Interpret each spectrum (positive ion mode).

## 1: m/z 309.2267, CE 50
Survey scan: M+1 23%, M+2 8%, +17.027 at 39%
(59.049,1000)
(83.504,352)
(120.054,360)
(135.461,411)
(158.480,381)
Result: Tentative composition C15H33O6+. A better scan would help confirm this. Some main peaks are unassigned, so the spectrum may be mixed. Eluted at 3.8 min.

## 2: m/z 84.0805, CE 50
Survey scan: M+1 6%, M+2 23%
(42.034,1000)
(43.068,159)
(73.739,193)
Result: Composition C5H10N+; not identified further. May be an in-source fragment. Eluted at 3.8 min.
Annotated peaks: 42.034 = C2H4N+ (loss of C3H6)

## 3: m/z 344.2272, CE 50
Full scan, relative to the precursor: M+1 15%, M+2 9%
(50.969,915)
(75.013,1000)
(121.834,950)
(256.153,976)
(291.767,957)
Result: Tentative composition C14H34NO8+. A better scan would help confirm this. Some main peaks are unassigned, so the spectrum may be mixed. Eluted at 3.8 min.

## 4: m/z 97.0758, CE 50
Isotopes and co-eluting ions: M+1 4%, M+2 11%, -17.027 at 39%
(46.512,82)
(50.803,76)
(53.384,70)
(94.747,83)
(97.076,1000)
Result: Composition C5H9N2+; not identified further. A better scan would help confirm this. Eluted at 3.8 min.

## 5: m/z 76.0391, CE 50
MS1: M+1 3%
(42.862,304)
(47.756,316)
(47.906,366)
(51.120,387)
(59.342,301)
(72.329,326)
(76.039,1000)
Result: Composition C2H6NO2+; not identified further. A better scan would help confirm this. Some main peaks are unassigned, so the spectrum may be mixed. Eluted at 3.8 min.

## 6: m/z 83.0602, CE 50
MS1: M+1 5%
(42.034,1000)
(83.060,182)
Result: Composition C4H7N2+; not identified further. A better scan would help confirm this. Eluted at 3.8 min.
Annotated peaks: 83.060 = C4H7N2+ (precursor); 42.034 = C2H4N+ (loss of C2H3N)

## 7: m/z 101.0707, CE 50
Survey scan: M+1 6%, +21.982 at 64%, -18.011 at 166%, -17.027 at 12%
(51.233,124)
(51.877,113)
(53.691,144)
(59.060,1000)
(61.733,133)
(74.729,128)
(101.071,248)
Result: Composition C4H9N2O+; not identified further. A better scan would help confirm this. Eluted at 3.8 min.
Annotated peaks: 101.071 = C4H9N2O+ (precursor); 59.060 = C2H7N2+ (loss of C2H2O)

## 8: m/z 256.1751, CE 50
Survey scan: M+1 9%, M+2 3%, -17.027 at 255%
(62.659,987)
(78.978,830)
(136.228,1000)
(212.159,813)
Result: Tentative composition C10H26NO6+. A better scan would help confirm this. Some main peaks are unassigned, so the spectrum may be mixed. Eluted at 3.8 min.

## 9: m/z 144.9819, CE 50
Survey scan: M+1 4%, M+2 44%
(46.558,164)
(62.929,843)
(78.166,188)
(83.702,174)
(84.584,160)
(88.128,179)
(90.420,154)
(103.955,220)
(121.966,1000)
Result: Reads as inorganic or metal-containing ion. A better scan would help confirm this. Eluted at 3.8 min.

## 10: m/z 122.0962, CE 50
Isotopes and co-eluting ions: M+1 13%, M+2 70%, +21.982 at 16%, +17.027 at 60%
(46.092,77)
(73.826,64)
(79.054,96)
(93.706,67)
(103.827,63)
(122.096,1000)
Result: Tentative composition C8H12N+. Another ion of the same compound would help confirm this. Eluted at 3.9 min.

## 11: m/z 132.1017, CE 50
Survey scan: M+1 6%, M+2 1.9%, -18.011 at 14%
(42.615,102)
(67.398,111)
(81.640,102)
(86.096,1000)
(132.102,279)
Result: Likely formula C6H13NO2 ([M+H]+, ion C6H14NO2+). Class: Carboxylic acids and derivatives. A better scan would help confirm this. Eluted at 3.9 min.
Annotated peaks: 132.102 = C6H14NO2+ (precursor); 86.096 = C5H12N+ (loss of CH2O2)
Possible structures for C6H13NO2 [M+H]+ (probability): Leucine, CC(C)CC(N)C(=O)O 0.33; Isoleucine, CCC(C)C(N)C(=O)O 0.07; Norleucine, CCCCC(N)C(=O)O 0.03; other 0.57

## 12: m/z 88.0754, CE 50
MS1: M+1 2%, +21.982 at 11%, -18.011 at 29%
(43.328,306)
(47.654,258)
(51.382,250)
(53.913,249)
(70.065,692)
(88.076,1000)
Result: Composition C4H10NO+; not identified further. A better scan would help confirm this. Eluted at 3.9 min.

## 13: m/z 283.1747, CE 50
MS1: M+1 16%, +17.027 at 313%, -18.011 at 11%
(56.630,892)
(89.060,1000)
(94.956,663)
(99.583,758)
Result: Tentative composition C12H27O7+. A better scan would help confirm this. Some main peaks are unassigned, so the spectrum may be mixed. Eluted at 3.9 min.

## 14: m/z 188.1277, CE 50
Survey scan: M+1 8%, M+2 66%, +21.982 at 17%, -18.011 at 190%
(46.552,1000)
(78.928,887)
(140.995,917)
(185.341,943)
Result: Tentative composition C9H18NO3+. A better scan would help confirm this. Some main peaks are unassigned, so the spectrum may be mixed. Eluted at 3.9 min.

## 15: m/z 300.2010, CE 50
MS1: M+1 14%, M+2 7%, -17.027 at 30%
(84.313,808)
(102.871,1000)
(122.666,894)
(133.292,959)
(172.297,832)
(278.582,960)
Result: Tentative composition C12H30NO7+. A better scan would help confirm this. Some main peaks are unassigned, so the spectrum may be mixed. Eluted at 3.9 min.

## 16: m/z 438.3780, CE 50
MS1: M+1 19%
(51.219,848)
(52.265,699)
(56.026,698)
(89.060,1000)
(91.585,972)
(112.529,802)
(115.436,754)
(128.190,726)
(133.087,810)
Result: Tentative composition C23H52NO6+. A better scan would help confirm this. Some main peaks are unassigned, so the spectrum may be mixed. Eluted at 3.9 min.

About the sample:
Mass spectrometer: Thermo Orbitrap Exploris 240
This injection: run type: blank
Title: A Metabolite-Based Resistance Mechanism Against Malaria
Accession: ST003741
